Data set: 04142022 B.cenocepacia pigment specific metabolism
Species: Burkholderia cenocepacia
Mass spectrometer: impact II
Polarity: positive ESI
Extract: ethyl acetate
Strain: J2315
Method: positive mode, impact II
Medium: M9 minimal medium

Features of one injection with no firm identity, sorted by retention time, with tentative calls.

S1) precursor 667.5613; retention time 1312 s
667.5613,353 C39H75N2O6+ precursor | 665.5819,85 | 369.3109,36 | 353.2885,29 | 352.2847,116 C21H38NO3+ | 351.3005,56 C21H39N2O2+ | 333.2897,38 | 237.2216,31 | 159.0761,43 C6H11N2O3+ | 133.0970,82 C5H13N2O2+ | 116.0876,89 | 116.0704,245 C5H10NO2+ | 115.0863,999 C5H11N2O+ | 97.0761,21 | 83.0853,24 | 71.0682,21 | 70.0649,260 C4H8N+
Interpretation: Likely formula C39H74N2O6 ([M+H]+, ion C39H75N2O6+). Estimated probability 0.87.
Structure candidates for C39H74N2O6 [M+H]+, most likely first: 0.11 CCCCCCC=CCCCCCCCC(O)CC(=O)OC(CCCCCCCCCCCCC)CC(=O)NC(CCCN)C(=O)O (in silico); 0.89 not listed

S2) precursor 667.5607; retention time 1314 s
667.5599,312 C39H75N2O6+ precursor | 665.5814,63 | 369.3109,37 | 353.2882,34 | 352.2851,122 C21H38NO3+ | 351.3006,58 C21H39N2O2+ | 333.2907,42 C21H37N2O+ | 237.2212,34 | 159.0765,53 C6H11N2O3+ | 141.0656,25 | 133.0970,76 C5H13N2O2+ | 117.0732,22 | 116.0871,105 | 116.0704,262 C5H10NO2+ | 115.0864,999 C5H11N2O+ | 113.0706,21 | 83.0856,23 | 70.0650,263 C4H8N+
Interpretation: Likely formula C39H74N2O6 ([M+H]+, ion C39H75N2O6+). Estimated probability 0.87.
Structure candidates for C39H74N2O6 [M+H]+, most likely first: 0.11 CCCCCCC=CCCCCCCCC(O)CC(=O)OC(CCCCCCCCCCCCC)CC(=O)NC(CCCN)C(=O)O (in silico); 0.89 not listed

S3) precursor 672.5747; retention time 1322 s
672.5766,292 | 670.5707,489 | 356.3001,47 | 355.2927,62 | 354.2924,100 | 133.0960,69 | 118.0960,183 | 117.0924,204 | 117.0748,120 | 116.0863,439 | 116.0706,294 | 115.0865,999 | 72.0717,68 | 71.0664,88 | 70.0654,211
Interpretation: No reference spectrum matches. No confident formula. Small ions: 116.0706 C5H10NO2+, 115.0865 C5H11N2O+, 70.0654 C4H8N+.

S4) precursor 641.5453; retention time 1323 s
641.5457,696 C37H73N2O6+ precursor | 369.3079,46 | 352.2849,135 C21H38NO3+ | 351.2990,42 C21H39N2O2+ | 159.0760,55 C6H11N2O3+ | 133.0963,60 C5H13N2O2+ | 116.0874,105 | 116.0712,222 C5H10NO2+ | 115.0865,999 C5H11N2O+ | 114.0546,28 | 71.0687,46 | 70.0651,253 C4H8N+
Interpretation: Likely formula C37H72N2O6 ([M+H]+, ion C37H73N2O6+). Class: Carboxylic acids and derivatives. Estimated probability 0.84.

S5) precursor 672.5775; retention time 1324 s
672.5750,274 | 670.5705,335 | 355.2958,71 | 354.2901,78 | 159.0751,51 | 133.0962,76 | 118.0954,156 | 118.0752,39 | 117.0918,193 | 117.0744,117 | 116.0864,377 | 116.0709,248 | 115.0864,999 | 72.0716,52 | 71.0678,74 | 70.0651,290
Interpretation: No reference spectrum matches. No confident formula. Small ions: 116.0709 C5H10NO2+, 115.0864 C5H11N2O+, 70.0651 C4H8N+.

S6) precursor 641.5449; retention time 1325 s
641.5449,554 C37H73N2O6+ precursor | 369.3109,30 | 352.2861,124 C24H36N2+• | 351.2986,48 C21H39N2O2+ | 333.2894,26 | 237.2220,31 | 159.0768,43 C6H11N2O3+ | 141.0646,23 | 133.0973,69 C5H13N2O2+ | 116.0883,104 | 116.0705,246 C5H10NO2+ | 115.0865,999 C5H11N2O+ | 70.0650,303 C4H8N+
Interpretation: Likely formula C37H72N2O6 ([M+H]+, ion C37H73N2O6+). Estimated probability 0.84.

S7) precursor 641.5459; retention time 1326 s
641.5444,741 C37H73N2O6+ precursor | 352.2853,122 C21H38NO3+ | 159.0757,41 C6H11N2O3+ | 133.0968,95 C5H13N2O2+ | 116.0893,108 | 116.0707,256 C5H10NO2+ | 115.0864,999 C5H11N2O+ | 70.0653,258 C4H8N+
Interpretation: Likely formula C37H72N2O6 ([M+H]+, ion C37H73N2O6+). Estimated probability 0.84.

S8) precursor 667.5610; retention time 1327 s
667.5616,345 C39H75N2O6+ precursor | 665.5831,70 | 369.3119,38 | 353.2871,25 | 352.2852,120 C21H38NO3+ | 351.3008,55 C21H39N2O2+ | 333.2904,40 C21H37N2O+ | 237.2209,35 | 159.0764,42 C6H11N2O3+ | 141.0652,22 | 133.0970,80 C5H13N2O2+ | 117.0738,22 | 116.0876,85 | 116.0704,237 C5H10NO2+ | 115.0865,999 C5H11N2O+ | 114.0550,22 | 113.0712,20 | 70.0650,231 C4H8N+
Interpretation: Likely formula C39H74N2O6 ([M+H]+, ion C39H75N2O6+). Estimated probability 0.87.
Structure candidates for C39H74N2O6 [M+H]+, most likely first: 0.11 CCCCCCC=CCCCCCCCC(O)CC(=O)OC(CCCCCCCCCCCCC)CC(=O)NC(CCCN)C(=O)O (in silico); 0.89 not listed

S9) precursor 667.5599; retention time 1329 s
667.5609,340 C39H75N2O6+ precursor | 665.5814,68 | 369.3112,39 | 353.2873,29 | 352.2848,118 C21H38NO3+ | 351.3004,54 C21H39N2O2+ | 333.2899,41 C21H37N2O+ | 237.2207,33 | 159.0762,44 C6H11N2O3+ | 141.0656,27 | 133.0972,75 C5H13N2O2+ | 116.0875,77 | 116.0706,235 C5H10NO2+ | 115.0864,999 C5H11N2O+ | 97.0761,21 | 70.0652,247 C4H8N+
Interpretation: Likely formula C39H74N2O6 ([M+H]+, ion C39H75N2O6+). Estimated probability 0.87.
Structure candidates for C39H74N2O6 [M+H]+, most likely first: 0.11 CCCCCCC=CCCCCCCCC(O)CC(=O)OC(CCCCCCCCCCCCC)CC(=O)NC(CCCN)C(=O)O (in silico); 0.89 not listed

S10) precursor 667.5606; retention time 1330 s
667.5609,486 C39H75N2O6+ precursor | 665.5829,104 | 369.3114,38 | 353.2893,33 | 352.2850,126 C21H38NO3+ | 351.3010,61 C21H39N2O2+ | 333.2899,42 C21H37N2O+ | 237.2227,28 | 159.0759,46 C6H11N2O3+ | 133.0968,78 C5H13N2O2+ | 116.0877,83 | 116.0704,220 C5H10NO2+ | 115.0863,999 C5H11N2O+ | 97.1010,20 | 70.0651,216 C4H8N+
Interpretation: Likely formula C39H74N2O6 ([M+H]+, ion C39H75N2O6+). Class: Carboxylic acids and derivatives. Estimated probability 0.87.
Structure candidates for C39H74N2O6 [M+H]+, most likely first: 0.11 CCCCCCC=CCCCCCCCC(O)CC(=O)OC(CCCCCCCCCCCCC)CC(=O)NC(CCCN)C(=O)O (in silico); 0.89 not listed

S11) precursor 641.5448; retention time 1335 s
641.5463,577 C37H73N2O6+ precursor | 639.5559,86 | 352.2845,100 C21H38NO3+ | 351.2991,59 C21H39N2O2+ | 159.0768,53 C6H11N2O3+ | 133.0963,60 C5H13N2O2+ | 116.0710,206 C5H10NO2+ | 115.0865,999 C5H11N2O+ | 70.0651,243 C4H8N+
Interpretation: Likely formula C37H72N2O6 ([M+H]+, ion C37H73N2O6+). Estimated probability 0.84.

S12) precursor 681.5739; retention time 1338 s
681.5767,541 C40H77N2O6+ precursor | 352.2843,91 C21H38NO3+ | 159.0762,54 C6H11N2O3+ | 133.0970,66 C5H13N2O2+ | 116.0703,186 C5H10NO2+ | 115.0863,999 C5H11N2O+ | 70.0650,202 C4H8N+
Interpretation: Tentatively CCCCCCCCCCCCCC(CC(=O)NC(CCCN)C(=O)O)OC(=O)CC(O)CCCCCCCC1CC1CCCCCC or a related isomer (C40H76N2O6, [M+H]+). Class: Carboxylic acids and derivatives. Estimated probability 0.53.
Structure candidates for C40H76N2O6 [M+H]+, most likely first: 0.30 CCCCCCCCCCCCCC(CC(=O)NC(CCCN)C(=O)O)OC(=O)C(O)CCCCCCCCC1CC1CCCCCC; 0.30 CCCCCCCCCCCCCC(CC(=O)NC(CCCN)C(=O)O)OC(=O)CC(O)CCCCCCCC1CC1CCCCCC; 0.40 not listed

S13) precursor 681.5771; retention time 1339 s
681.5766,595 C40H77N2O6+ precursor | 664.4558,157 | 663.4542,227 | 551.3279,59 | 539.4859,62 | 496.2700,67 | 495.2646,244 | 439.2038,63 | 352.2878,121 C24H36N2+• | 351.2996,57 C21H39N2O2+ | 333.2899,49 C21H37N2O+ | 159.0762,60 C6H11N2O3+ | 133.0980,79 | 116.0874,157 | 116.0708,249 C5H10NO2+ | 115.0864,999 C5H11N2O+ | 70.0650,218 C4H8N+
Interpretation: Likely formula C40H76N2O6 ([M+H]+, ion C40H77N2O6+). Estimated probability 0.89.
Structure candidates for C40H76N2O6 [M+H]+, most likely first: 0.44 CCCCCCCCCCCCCC(CC(=O)NC(CCCN)C(=O)O)OC(=O)CC(O)CCCCCCCC1CC1CCCCCC; 0.25 CCCCCCCCCCCCCC(CC(=O)NC(CCCN)C(=O)O)OC(=O)C(O)CCCCCCCCC1CC1CCCCCC; 0.31 not listed

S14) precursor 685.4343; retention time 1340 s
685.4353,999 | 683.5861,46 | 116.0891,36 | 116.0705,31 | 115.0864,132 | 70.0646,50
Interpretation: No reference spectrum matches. No confident formula. Small ions: 116.0705 C5H10NO2+, 115.0864 C5H11N2O+, 70.0646 C4H8N+.

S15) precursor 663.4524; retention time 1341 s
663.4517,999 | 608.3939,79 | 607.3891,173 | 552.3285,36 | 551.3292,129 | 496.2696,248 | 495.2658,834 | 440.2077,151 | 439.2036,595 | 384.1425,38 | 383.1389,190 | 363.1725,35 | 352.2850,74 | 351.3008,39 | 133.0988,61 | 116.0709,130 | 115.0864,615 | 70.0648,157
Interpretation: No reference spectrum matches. No confident formula. Precursor loses C4H8 to 607.3891. Small ions: 116.0709 C5H10NO2+, 115.0864 C5H11N2O+, 70.0648 C4H8N+.

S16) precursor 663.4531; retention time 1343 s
663.4533,999 C42H64O4P+ precursor | 608.3938,90 | 607.3901,205 C38H56O4P+ (loss of C4H8) | 552.3319,48 | 551.3280,136 C34H48O4P+ | 497.2718,42 | 496.2688,274 | 495.2656,998 C30H40O4P+ | 440.2059,167 | 439.2034,633 C26H32O4P+ | 384.1455,33 | 383.1405,213 C22H24O4P+ | 363.1713,38 | 352.2842,47 | 327.0776,40 | 116.0701,65 | 115.0867,268 | 70.0650,56
Interpretation: [M+H]+ of C42H63O4P, probably Tris(2,4-di-tert-butylphenyl)phosphate, CC(C)(C)c1ccc(OP(=O)(Oc2ccc(C(C)(C)C)cc2C(C)(C)C)Oc2ccc(C(C)(C)C)cc2C(C)(C)C)c(C(C)(C)C)c1. Class: Organic phosphoric acids and derivatives. Estimated probability 0.82.
Structure candidates for C42H63O4P [M+H]+, most likely first: 0.82 Tris(2,4-di-tert-butylphenyl)phosphate, CC(C)(C)c1ccc(OP(=O)(Oc2ccc(C(C)(C)C)cc2C(C)(C)C)Oc2ccc(C(C)(C)C)cc2C(C)(C)C)c(C(C)(C)C)c1; 0.18 not listed

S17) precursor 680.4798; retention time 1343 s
665.4590,102 | 664.4572,423 | 663.4537,999 C42H64O4P+ (loss of NH3) | 607.3916,96 C38H56O4P+ (loss of C4H11N) | 552.3315,135 | 551.3291,294 C34H48O4P+ | 537.4795,109 | 496.2691,256 | 495.2652,838 C30H40O4P+ | 440.2085,84 | 439.2035,260 C26H32O4P+ | 383.1409,77 C22H24O4P+ | 352.2831,124 | 351.2998,69 | 133.0969,76 | 116.0700,152 | 115.0864,969 | 70.0652,164
Interpretation: [M+NH4]+ of C42H63O4P, probably Tris(2,4-di-tert-butylphenyl)phosphate, CC(C)(C)c1ccc(OP(=O)(Oc2ccc(C(C)(C)C)cc2C(C)(C)C)Oc2ccc(C(C)(C)C)cc2C(C)(C)C)c(C(C)(C)C)c1. Estimated probability 0.79.
Structure candidates for C42H63O4P [M+NH4]+, most likely first: 0.79 Tris(2,4-di-tert-butylphenyl)phosphate, CC(C)(C)c1ccc(OP(=O)(Oc2ccc(C(C)(C)C)cc2C(C)(C)C)Oc2ccc(C(C)(C)C)cc2C(C)(C)C)c(C(C)(C)C)c1; 0.21 not listed

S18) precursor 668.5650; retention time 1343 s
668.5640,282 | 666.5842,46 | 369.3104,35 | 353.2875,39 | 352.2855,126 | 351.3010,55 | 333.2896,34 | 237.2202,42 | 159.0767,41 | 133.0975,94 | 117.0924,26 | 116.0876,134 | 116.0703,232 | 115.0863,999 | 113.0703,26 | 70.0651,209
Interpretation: Likely formula C39H74N2O6 ([M+H]+, ion C39H75N2O6+). The selected precursor is its M+1 isotope peak. Estimated probability 0.78.

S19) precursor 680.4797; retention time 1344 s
665.4639,92 | 664.4559,453 | 663.4523,999 C42H64O4P+ (loss of NH3) | 607.3910,85 C38H56O4P+ (loss of C4H11N) | 552.3313,92 | 551.3283,296 C34H48O4P+ | 537.4775,80 | 496.2717,273 | 495.2657,798 C30H40O4P+ | 440.2073,69 | 439.2035,265 C26H32O4P+ | 352.2858,160 | 333.2895,59 | 159.0752,57 | 133.0964,66 | 116.0701,181 | 115.0862,950 | 70.0649,208
Interpretation: Tentative composition C42H67NO4P+. Estimated probability 0.83.

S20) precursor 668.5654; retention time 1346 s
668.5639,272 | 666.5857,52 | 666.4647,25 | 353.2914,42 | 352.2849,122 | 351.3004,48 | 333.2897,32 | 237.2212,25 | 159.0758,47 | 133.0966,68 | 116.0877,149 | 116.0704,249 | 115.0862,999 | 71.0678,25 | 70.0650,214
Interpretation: Likely formula C39H74N2O6 ([M+H]+, ion C39H75N2O6+). Class: Carboxylic acids and derivatives. The selected precursor is its M+1 isotope peak. Estimated probability 0.80.

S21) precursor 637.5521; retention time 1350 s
637.5508,410 C38H73N2O5+ precursor | 369.3126,49 | 352.2842,57 C21H38NO3+ | 351.3004,55 C21H39N2O2+ | 133.0974,58 C5H13N2O2+ | 116.0706,226 C5H10NO2+ | 115.0867,999 C5H11N2O+ | 70.0653,295 C4H8N+
Interpretation: Likely formula C38H72N2O5 ([M+H]+, ion C38H73N2O5+). Estimated probability 0.95.
Structure candidates for C38H72N2O5 [M+H]+, most likely first: 0.12 CCCCCCCCC=CCCCCCCCC(=O)OC(CCCCCCC)CCCCCCC(=O)NC(CCCN)C(=O)O; 0.04 CCCCCCC=CCCCCCCCC(=O)OC(CCCCCCCC)CCCCCCCC(=O)NC(CCCN)C(=O)O; 0.04 CCCCCCCCC=CCCCCCCCC(=O)OC(CCCCCCCCCCCC)CC(=O)NC(CCCN)C(=O)O (in silico); 0.03 CCCCCCCCC=CCCCCCCCCCC(=O)OC(CCCCCC)CCCCCC(=O)NC(CCCN)C(=O)O; 0.77 not listed

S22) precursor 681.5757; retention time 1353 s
681.5764,685 C40H77N2O6+ precursor | 665.4598,39 | 664.4559,167 | 663.4527,388 | 551.3265,107 | 496.2700,120 | 495.2660,344 | 439.2040,113 | 369.3117,49 C21H41N2O3+ | 352.2851,153 C21H38NO3+ | 351.3006,93 C21H39N2O2+ | 333.2898,46 C21H37N2O+ | 159.0763,41 C6H11N2O3+ | 133.0968,95 C5H13N2O2+ | 116.0871,92 | 116.0703,216 C5H10NO2+ | 115.0862,999 C5H11N2O+ | 70.0651,215 C4H8N+
Interpretation: Likely formula C40H76N2O6 ([M+H]+, ion C40H77N2O6+). Estimated probability 0.90.
Structure candidates for C40H76N2O6 [M+H]+, most likely first: 0.44 CCCCCCCCCCCCCC(CC(=O)NC(CCCN)C(=O)O)OC(=O)CC(O)CCCCCCCC1CC1CCCCCC; 0.25 CCCCCCCCCCCCCC(CC(=O)NC(CCCN)C(=O)O)OC(=O)C(O)CCCCCCCCC1CC1CCCCCC; 0.31 not listed

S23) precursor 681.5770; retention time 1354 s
681.5760,639 C40H77N2O6+ precursor | 664.4551,137 | 663.4523,275 | 551.3287,81 | 496.2686,77 | 495.2658,291 | 439.2032,98 | 369.3103,56 C21H41N2O3+ | 352.2856,165 C24H36N2+• | 351.3006,85 C21H39N2O2+ | 333.2890,49 C21H37N2O+ | 237.2212,46 C16H29O+ | 159.0757,51 C6H11N2O3+ | 133.0970,76 C5H13N2O2+ | 116.0877,96 | 116.0702,249 C5H10NO2+ | 115.0861,999 C5H11N2O+ | 70.0649,214 C4H8N+
Interpretation: Likely formula C40H76N2O6 ([M+H]+, ion C40H77N2O6+). Estimated probability 0.90.
Structure candidates for C40H76N2O6 [M+H]+, most likely first: 0.44 CCCCCCCCCCCCCC(CC(=O)NC(CCCN)C(=O)O)OC(=O)CC(O)CCCCCCCC1CC1CCCCCC; 0.25 CCCCCCCCCCCCCC(CC(=O)NC(CCCN)C(=O)O)OC(=O)C(O)CCCCCCCCC1CC1CCCCCC; 0.31 not listed

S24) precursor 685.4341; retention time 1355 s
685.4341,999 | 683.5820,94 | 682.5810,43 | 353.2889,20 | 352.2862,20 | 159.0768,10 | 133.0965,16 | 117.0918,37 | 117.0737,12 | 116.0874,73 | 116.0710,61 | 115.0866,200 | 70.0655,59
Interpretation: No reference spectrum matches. No confident formula. Small ions: 133.0965 C5H13N2O2+, 116.0710 C5H10NO2+, 115.0866 C5H11N2O+, 70.0655 C4H8N+.

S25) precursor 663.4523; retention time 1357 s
663.4534,999 C42H64O4P+ precursor | 608.3914,82 | 607.3913,195 C38H56O4P+ (loss of C4H8) | 551.3265,106 C34H48O4P+ | 497.2707,41 | 496.2684,231 | 495.2656,846 C30H40O4P+ | 440.2073,157 | 439.2032,516 C26H32O4P+ | 384.1450,47 | 383.1407,172 C22H24O4P+ | 327.0799,41 | 133.0973,37 | 116.0703,53 | 115.0864,335 | 70.0652,76
Interpretation: [M+H]+ of C42H63O4P, probably Tris(2,4-di-tert-butylphenyl)phosphate, CC(C)(C)c1ccc(OP(=O)(Oc2ccc(C(C)(C)C)cc2C(C)(C)C)Oc2ccc(C(C)(C)C)cc2C(C)(C)C)c(C(C)(C)C)c1. Class: Organic phosphoric acids and derivatives. Estimated probability 0.81.
Structure candidates for C42H63O4P [M+H]+, most likely first: 0.81 Tris(2,4-di-tert-butylphenyl)phosphate, CC(C)(C)c1ccc(OP(=O)(Oc2ccc(C(C)(C)C)cc2C(C)(C)C)Oc2ccc(C(C)(C)C)cc2C(C)(C)C)c(C(C)(C)C)c1; 0.19 not listed
